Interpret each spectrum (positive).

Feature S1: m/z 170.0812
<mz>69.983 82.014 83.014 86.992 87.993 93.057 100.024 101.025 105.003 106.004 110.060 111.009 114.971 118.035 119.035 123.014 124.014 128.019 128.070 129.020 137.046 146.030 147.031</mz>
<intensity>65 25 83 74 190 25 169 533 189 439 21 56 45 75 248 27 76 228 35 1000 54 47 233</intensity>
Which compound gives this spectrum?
Best ion formula, uncertain: C8H12NO3+. This scan alone may not settle the call. Some main peaks are unassigned, so the spectrum may be mixed. Retention time: 0.5 min.

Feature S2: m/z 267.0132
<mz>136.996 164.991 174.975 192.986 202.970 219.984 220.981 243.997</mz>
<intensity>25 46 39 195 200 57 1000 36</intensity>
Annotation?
Likely inorganic or metal-containing ion. Retention time: 0.5 min.

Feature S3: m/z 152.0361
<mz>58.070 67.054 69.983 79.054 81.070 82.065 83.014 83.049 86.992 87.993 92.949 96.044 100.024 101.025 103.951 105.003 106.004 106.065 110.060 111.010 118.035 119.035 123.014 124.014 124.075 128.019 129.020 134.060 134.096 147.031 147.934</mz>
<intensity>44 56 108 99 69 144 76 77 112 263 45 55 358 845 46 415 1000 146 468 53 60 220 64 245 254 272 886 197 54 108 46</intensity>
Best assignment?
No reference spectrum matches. No confident formula. Retention time: 0.5 min.

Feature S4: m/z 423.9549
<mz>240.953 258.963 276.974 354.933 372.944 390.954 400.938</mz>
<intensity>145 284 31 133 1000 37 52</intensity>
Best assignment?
Likely inorganic or metal-containing ion. Retention time: 0.5 min.

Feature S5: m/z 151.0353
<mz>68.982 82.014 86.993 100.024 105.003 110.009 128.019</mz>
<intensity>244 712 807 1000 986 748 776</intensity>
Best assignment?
Reads as magnesium adduct ion (MgC5H7N2O2+). Retention time: 0.5 min.

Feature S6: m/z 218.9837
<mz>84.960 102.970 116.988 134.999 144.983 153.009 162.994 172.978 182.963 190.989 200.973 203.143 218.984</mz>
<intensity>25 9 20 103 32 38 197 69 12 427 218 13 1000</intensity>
<ion>"" "" "" "C4H4N2NaS+" "" "" "C5H4N2NaOS+" "" "" "C6H4N2NaO2S+" "" "" "precursor"</ion>
Identity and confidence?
Best ion formula, uncertain: C7H4N2NaO3S+. This spectrum alone may not be enough to confirm it. Retention time: 0.5 min.

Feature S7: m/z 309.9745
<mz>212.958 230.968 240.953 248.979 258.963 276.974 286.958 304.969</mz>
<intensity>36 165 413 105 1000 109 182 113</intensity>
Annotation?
Likely inorganic or metal-containing ion. Retention time: 0.5 min.

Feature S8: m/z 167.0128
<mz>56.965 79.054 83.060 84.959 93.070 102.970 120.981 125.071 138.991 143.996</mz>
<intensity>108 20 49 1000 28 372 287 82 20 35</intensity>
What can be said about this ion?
Likely inorganic or metal-containing ion. Retention time: 0.5 min.

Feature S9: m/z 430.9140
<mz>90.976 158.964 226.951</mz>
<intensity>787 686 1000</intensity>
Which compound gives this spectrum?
Likely inorganic or metal-containing ion. Retention time: 0.6 min.

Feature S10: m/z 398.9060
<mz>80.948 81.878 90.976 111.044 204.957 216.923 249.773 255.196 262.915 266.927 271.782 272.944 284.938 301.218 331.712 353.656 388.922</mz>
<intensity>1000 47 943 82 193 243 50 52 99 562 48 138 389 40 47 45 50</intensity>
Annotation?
Likely inorganic or metal-containing ion. Retention time: 0.5 min.

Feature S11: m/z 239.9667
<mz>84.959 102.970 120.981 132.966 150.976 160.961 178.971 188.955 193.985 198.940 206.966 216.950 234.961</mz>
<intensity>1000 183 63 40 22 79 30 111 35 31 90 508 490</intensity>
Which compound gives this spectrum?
Likely inorganic or metal-containing ion. Retention time: 0.5 min.

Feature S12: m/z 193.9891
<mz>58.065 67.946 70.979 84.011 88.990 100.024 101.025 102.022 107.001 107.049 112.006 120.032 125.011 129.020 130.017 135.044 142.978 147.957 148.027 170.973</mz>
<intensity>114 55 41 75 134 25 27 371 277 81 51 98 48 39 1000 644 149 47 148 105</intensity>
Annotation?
Reads as calcium adduct ion (CaC4H9NO3Cl+). Retention time: 0.5 min.

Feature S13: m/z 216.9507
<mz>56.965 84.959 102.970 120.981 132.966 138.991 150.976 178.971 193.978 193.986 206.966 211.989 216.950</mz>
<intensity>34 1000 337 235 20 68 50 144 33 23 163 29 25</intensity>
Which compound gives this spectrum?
Likely inorganic or metal-containing ion. Retention time: 0.5 min.

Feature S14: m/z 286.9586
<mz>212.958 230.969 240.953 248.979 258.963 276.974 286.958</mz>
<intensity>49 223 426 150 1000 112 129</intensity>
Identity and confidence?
Likely inorganic or metal-containing ion. Retention time: 0.5 min.

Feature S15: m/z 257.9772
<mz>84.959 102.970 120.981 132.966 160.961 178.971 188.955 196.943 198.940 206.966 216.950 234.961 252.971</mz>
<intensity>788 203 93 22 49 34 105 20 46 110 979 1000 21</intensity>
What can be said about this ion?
Likely inorganic or metal-containing ion. Retention time: 0.5 min.

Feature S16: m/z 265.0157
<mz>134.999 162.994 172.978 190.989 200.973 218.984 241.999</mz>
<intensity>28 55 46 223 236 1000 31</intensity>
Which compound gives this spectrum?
Likely metal adduct ion. Retention time: 0.5 min.

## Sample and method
MS platform: Orbitrap Fusion Lumos
Sample metadata: method: positive mode, MS2, Orbitrap Fusion Lumos; run type: blank
Study: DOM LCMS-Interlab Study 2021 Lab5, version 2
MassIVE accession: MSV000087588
